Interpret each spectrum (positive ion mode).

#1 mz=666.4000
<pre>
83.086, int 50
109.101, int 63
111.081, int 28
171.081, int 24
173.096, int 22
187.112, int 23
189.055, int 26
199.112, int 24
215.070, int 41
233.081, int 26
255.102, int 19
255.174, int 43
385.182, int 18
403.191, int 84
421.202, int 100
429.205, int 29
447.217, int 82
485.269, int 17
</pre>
Fragments with one fitting formula: 111.081 C7H11O+, 109.101 C8H13+, 83.086 C6H11+. tR 654 s.

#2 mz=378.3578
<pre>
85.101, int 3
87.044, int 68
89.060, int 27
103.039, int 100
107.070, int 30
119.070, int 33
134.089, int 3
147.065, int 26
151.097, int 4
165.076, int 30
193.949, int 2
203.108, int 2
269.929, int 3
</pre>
Tentatively 2-[2-(2-pentadecoxyethoxy)ethoxy]ethanol, CCCCCCCCCCCCCCCOCCOCCOCCO or a related isomer (C21H44O4, [M+NH4]+). A better scan would help confirm this. tR 655 s.
Peak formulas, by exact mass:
- 119.070 = C5H11O3+
- 107.070 = C4H11O3+
- 103.039 = C4H7O3+
- 87.044 = C4H7O2+
Candidates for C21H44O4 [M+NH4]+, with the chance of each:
- 2-[2-(2-pentadecoxyethoxy)ethoxy]ethanol, CCCCCCCCCCCCCCCOCCOCCOCCO 0.23
- something else 0.77

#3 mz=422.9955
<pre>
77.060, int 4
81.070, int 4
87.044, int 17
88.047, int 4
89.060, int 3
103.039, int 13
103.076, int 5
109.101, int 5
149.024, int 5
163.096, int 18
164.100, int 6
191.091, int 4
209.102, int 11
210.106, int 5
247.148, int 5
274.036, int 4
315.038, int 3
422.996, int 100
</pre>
Fragments with one fitting formula: 163.096 C7H15O4+, 109.101 C8H13+, 103.076 C5H11O2+, 103.039 C4H7O3+, 89.060 C4H9O2+, 87.044 C4H7O2+, 81.070 C6H9+, 77.060 C3H9O2+. Commonly read as 89.060 (polyethylene glycol unit), though other structures fit. Ranked ion formulas (unconfirmed): C14H17BrClN2O6+, score 0.35. tR 656 s.

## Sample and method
Source given for the study: Ocean Environmental Samples
MS platform: Q Exactive
Method: Q Exactive
Title: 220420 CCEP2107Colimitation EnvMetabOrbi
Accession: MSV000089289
